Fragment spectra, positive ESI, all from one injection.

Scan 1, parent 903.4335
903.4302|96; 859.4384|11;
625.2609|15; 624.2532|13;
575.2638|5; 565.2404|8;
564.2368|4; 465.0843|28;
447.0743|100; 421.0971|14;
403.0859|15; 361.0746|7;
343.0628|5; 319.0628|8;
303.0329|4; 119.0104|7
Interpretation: Ion formula probably C45H68NaO17+. Confidence 0.51. RT = 7.5 min.
Peaks:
903.4302 = C45H68NaO17+ (precursor)
625.2609 = C32H42NaO11+
624.2532 = C32H41NaO11+•
565.2404 = C30H38NaO9+
465.0843 = C15H22NaO15+
447.0743 = C15H20NaO14+
421.0971 = C16H21O13+
403.0859 = C16H19O12+
361.0746 = C12H18NaO11+
343.0628 = C12H16NaO10+
319.0628 = C10H16NaO10+
303.0329 = C9H12NaO10+
119.0104 = C5H4NaO2+

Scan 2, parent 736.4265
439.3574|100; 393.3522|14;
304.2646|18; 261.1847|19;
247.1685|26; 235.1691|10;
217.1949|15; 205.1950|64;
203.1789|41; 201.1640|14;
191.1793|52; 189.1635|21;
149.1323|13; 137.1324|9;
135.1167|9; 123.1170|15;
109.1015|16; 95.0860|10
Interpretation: Ion C39H62NO12+, likely [M+NH4]+ of C39H58O12; structure open. Confidence 0.76. RT = 6.6 min.
Peaks:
439.3574 = C30H47O2+
393.3522 = C29H45+
261.1847 = C17H25O2+
247.1685 = C16H23O2+
235.1691 = C15H23O2+
217.1949 = C16H25+
205.1950 = C15H25+
203.1789 = C15H23+
201.1640 = C15H21+
191.1793 = C14H23+
189.1635 = C14H21+
149.1323 = C11H17+
137.1324 = C10H17+
135.1167 = C10H15+
123.1170 = C9H15+
109.1015 = C8H13+
95.0860 = C7H11+

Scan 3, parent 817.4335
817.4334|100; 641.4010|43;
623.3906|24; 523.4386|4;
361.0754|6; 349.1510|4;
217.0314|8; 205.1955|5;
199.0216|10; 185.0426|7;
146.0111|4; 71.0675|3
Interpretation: [M+Na]+ of C42H66O14; probably Wedelin, CC1(C)CCC2(C(=O)OC3OC(CO)C(O)C(O)C3O)CCC3(C)C(=CCC4C5(C)CCC(OC6OC(C(=O)O)C(O)C(O)C6O)C(C)(C)C5CCC43C)C2C1 or a near isomer. Class: Prenol lipids. Confidence 0.74. RT = 6.3 min.
Ranked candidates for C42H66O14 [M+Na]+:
Wedelin, CC1(C)CCC2(C(=O)OC3OC(CO)C(O)C(O)C3O)CCC3(C)C(=CCC4C5(C)CCC(OC6OC(C(=O)O)C(O)C(O)C6O)C(C)(C)C5CCC43C)C2C1: 0.07
CC1CCC2(C(=O)OC3OC(CO)C(O)C(O)C3O)CCC3(C)C(=CCC4C5(C)CCC(OC6OC(C(=O)O)C(O)C(O)C6O)C(C)(C)C5CCC43C)C2C1C: 0.04
other: 0.89
Peaks:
817.4334 = C42H66NaO14+ (precursor)
641.4010 = C36H58NaO8+
623.3906 = C36H56NaO7+
217.0314 = C6H10NaO7+
205.1955 = C15H25+
199.0216 = C6H8NaO6+
185.0426 = C6H10NaO5+

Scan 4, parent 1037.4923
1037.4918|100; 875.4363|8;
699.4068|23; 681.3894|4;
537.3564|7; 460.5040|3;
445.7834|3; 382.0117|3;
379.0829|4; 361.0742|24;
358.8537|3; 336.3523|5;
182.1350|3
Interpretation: Ion formula probably C50H78NaO21+. Confidence 0.79. RT = 6.1 min.
Peaks:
1037.4918 = C50H78NaO21+ (precursor)
699.4068 = C38H60NaO10+
681.3894 = C29H61O17+
361.0742 = C12H18NaO11+

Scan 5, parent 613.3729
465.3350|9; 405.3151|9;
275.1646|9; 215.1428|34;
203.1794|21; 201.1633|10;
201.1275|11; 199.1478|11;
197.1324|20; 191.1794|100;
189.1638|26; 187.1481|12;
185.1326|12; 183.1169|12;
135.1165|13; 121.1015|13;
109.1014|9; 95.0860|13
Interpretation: Ion C36H53O8+, likely [M+H]+ of C36H52O8; structure open. Confidence 0.85. RT = 6.4 min.
Peaks:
465.3350 = C31H45O3+
405.3151 = C29H41O+
275.1646 = C17H23O3+
215.1428 = C15H19O+
203.1794 = C15H23+
201.1633 = C15H21+
201.1275 = C14H17O+
199.1478 = C15H19+
197.1324 = C15H17+
191.1794 = C14H23+
189.1638 = C14H21+
187.1481 = C14H19+
185.1326 = C14H17+
183.1169 = C14H15+
135.1165 = C10H15+
121.1015 = C9H13+
109.1014 = C8H13+
95.0860 = C7H11+

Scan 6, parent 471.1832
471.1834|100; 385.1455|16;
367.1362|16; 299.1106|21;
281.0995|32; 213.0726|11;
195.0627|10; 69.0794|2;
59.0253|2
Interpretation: [M+Na]+ of C20H32O11, probably CC(O)CC(=O)OC(C)CC(=O)OC(C)CC(=O)OC(C)CC(=O)OC(C)CC(=O)O. Confidence 0.78. RT = 6.3 min.
Ranked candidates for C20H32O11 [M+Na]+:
CC(O)CC(=O)OC(C)CC(=O)OC(C)CC(=O)OC(C)CC(=O)OC(C)CC(=O)O: 0.78
other: 0.22
Peaks:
471.1834 = C20H32NaO11+ (precursor)
367.1362 = C16H24NaO8+
299.1106 = C12H20NaO7+
281.0995 = C12H18NaO6+
213.0726 = C8H14NaO5+
195.0627 = C8H12NaO4+

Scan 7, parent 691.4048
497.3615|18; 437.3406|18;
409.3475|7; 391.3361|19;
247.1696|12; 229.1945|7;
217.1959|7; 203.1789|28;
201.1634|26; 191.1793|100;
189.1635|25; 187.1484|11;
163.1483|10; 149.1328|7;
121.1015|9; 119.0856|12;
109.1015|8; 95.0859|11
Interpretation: Ion C38H59O11+, likely [M+H]+ of C38H58O11; structure open. Confidence 0.84. RT = 6.1 min.
Peaks:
497.3615 = C32H49O4+
437.3406 = C30H45O2+
409.3475 = C29H45O+
391.3361 = C29H43+
247.1696 = C16H23O2+
229.1945 = C17H25+
217.1959 = C16H25+
203.1789 = C15H23+
201.1634 = C15H21+
191.1793 = C14H23+
189.1635 = C14H21+
187.1484 = C14H19+
163.1483 = C12H19+
149.1328 = C11H17+
121.1015 = C9H13+
119.0856 = C9H11+
109.1015 = C8H13+
95.0859 = C7H11+

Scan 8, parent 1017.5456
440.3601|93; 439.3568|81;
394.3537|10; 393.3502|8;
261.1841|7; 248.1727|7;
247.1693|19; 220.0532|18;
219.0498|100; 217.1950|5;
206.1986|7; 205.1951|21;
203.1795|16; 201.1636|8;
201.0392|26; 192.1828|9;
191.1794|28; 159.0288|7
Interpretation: Ion C50H82NO20+, likely [M+NH4]+ of C50H78O20; structure open. The selected precursor is its M+1 isotope peak. Confidence 0.72. RT = 6.4 min

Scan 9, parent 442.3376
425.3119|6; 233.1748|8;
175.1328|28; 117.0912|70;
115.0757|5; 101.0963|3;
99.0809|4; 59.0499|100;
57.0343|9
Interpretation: [M+NH4]+ of C21H44O8, probably PPG (7), CC(O)COC(C)COC(C)COC(C)COC(C)COC(C)COC(C)CO. Confidence 0.86. RT = 6.2 min.
Ranked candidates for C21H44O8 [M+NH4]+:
PPG (7), CC(O)COC(C)COC(C)COC(C)COC(C)COC(C)COC(C)CO: 0.86
CC(O)COCC(C)OCC(C)OCC(C)OCC(C)OCC(C)OCC(C)O: 0.03
other: 0.11
Peaks:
425.3119 = C21H45O8+ loss of NH3
233.1748 = C12H25O4+
175.1328 = C9H19O3+
117.0912 = C6H13O2+
115.0757 = C6H11O2+
59.0499 = C3H7O+
57.0343 = C3H5O+

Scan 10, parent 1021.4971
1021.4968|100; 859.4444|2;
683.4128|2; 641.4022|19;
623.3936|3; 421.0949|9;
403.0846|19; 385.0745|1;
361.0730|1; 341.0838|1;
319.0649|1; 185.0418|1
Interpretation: Ion C50H78NaO20+, likely [M+Na]+ of C50H78O20; structure open. Confidence 0.71. RT = 6.4 min.
Ranked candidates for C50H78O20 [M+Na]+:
COC(=O)COC(OC1C(O)C(OC2CCC3(C)C(CCC4(C)C3CC=C3C5CC(C)(C)CCC5(C(=O)OC5OC(CO)C(O)C(O)C5O)CCC34C)C2(C)C)OC(C(=O)OC)C1O)C(O)C(=O)OC: 0.16
other: 0.84
Peaks:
1021.4968 = C50H78NaO20+ (precursor)
859.4444 = C44H68NaO15+
683.4128 = C38H60NaO9+
641.4022 = C36H58NaO8+
421.0949 = C14H22NaO13+
403.0846 = C14H20NaO12+
385.0745 = C14H18NaO11+
341.0838 = C13H18NaO9+

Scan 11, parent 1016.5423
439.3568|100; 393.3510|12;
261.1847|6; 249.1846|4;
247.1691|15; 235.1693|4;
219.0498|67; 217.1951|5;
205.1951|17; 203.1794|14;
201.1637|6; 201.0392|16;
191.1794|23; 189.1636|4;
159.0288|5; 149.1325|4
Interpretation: Ion C50H82NO20+, likely [M+NH4]+ of C50H78O20; structure open. This scan alone may not settle the call. Confidence 0.86. RT = 6.4 min.
Peaks:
439.3568 = C30H47O2+
393.3510 = C29H45+
261.1847 = C17H25O2+
249.1846 = C16H25O2+
247.1691 = C16H23O2+
235.1693 = C15H23O2+
219.0498 = C8H11O7+
217.1951 = C16H25+
205.1951 = C15H25+
203.1794 = C15H23+
201.1637 = C15H21+
201.0392 = C8H9O6+
191.1794 = C14H23+
189.1636 = C14H21+
159.0288 = C6H7O5+

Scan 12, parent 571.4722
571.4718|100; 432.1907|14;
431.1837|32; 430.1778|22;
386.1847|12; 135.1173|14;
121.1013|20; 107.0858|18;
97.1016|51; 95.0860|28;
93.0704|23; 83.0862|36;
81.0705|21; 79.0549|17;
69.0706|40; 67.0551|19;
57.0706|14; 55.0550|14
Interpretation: Ion formula probably C37H63O4+. RT = 6.4 min.
Peaks:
571.4718 = C37H63O4+ (precursor)
135.1173 = C10H15+
121.1013 = C9H13+
107.0858 = C8H11+
97.1016 = C7H13+
95.0860 = C7H11+
93.0704 = C7H9+
83.0862 = C6H11+
81.0705 = C6H9+
79.0549 = C6H7+
69.0706 = C5H9+
67.0551 = C5H7+
57.0706 = C4H9+
55.0550 = C4H7+

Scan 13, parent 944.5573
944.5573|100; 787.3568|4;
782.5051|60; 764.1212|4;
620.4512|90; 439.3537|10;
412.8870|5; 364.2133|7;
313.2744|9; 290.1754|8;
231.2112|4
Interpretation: Ion formula C48H82NO17+; adduct and structure open. This scan alone may not settle the call. Confidence 0.92. RT = 7.3 min.
Peaks:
944.5573 = C48H82NO17+ (precursor)
782.5051 = C42H72NO12+
620.4512 = C36H62NO7+
313.2744 = C19H37O3+
290.1754 = C17H24NO3+
231.2112 = C17H27+

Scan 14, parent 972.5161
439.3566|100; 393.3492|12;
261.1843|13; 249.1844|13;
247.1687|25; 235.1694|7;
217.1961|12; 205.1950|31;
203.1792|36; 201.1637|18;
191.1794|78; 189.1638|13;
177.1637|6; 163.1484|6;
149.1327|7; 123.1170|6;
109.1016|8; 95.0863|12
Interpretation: Ion C48H78NO19+, likely [M+NH4]+ of C48H74O19; structure open. Class: Prenol lipids. Confidence 0.87. RT = 6.2 min.
Peaks:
439.3566 = C30H47O2+
261.1843 = C17H25O2+
249.1844 = C16H25O2+
247.1687 = C16H23O2+
235.1694 = C15H23O2+
217.1961 = C16H25+
205.1950 = C15H25+
203.1792 = C15H23+
201.1637 = C15H21+
191.1794 = C14H23+
189.1638 = C14H21+
177.1637 = C13H21+
163.1484 = C12H19+
149.1327 = C11H17+
123.1170 = C9H15+
109.1016 = C8H13+
95.0863 = C7H11+

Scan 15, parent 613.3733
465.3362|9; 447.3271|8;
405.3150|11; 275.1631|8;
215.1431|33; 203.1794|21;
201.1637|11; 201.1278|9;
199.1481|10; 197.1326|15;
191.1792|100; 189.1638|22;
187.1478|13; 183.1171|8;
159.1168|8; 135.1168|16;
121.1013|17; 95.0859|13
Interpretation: Ion C36H53O8+, likely [M+H]+ of C36H52O8; structure open. Confidence 0.85. RT = 6.7 min.
Peaks:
465.3362 = C31H45O3+
447.3271 = C31H43O2+
405.3150 = C29H41O+
215.1431 = C15H19O+
203.1794 = C15H23+
201.1637 = C15H21+
201.1278 = C14H17O+
199.1481 = C15H19+
197.1326 = C15H17+
191.1792 = C14H23+
189.1638 = C14H21+
187.1478 = C14H19+
183.1171 = C14H15+
159.1168 = C12H15+
135.1168 = C10H15+
121.1013 = C9H13+
95.0859 = C7H11+

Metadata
Organism: Pereskia grandifolia
Acquired on: Orbitrap Fusion
Study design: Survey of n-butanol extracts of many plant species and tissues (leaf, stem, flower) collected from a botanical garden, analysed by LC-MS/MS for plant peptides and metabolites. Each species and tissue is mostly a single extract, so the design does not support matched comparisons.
Material: leaf
Setting: botanical garden, adult live plants
Dataset: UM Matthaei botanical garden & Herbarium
Tags: Plant peptides
Accession: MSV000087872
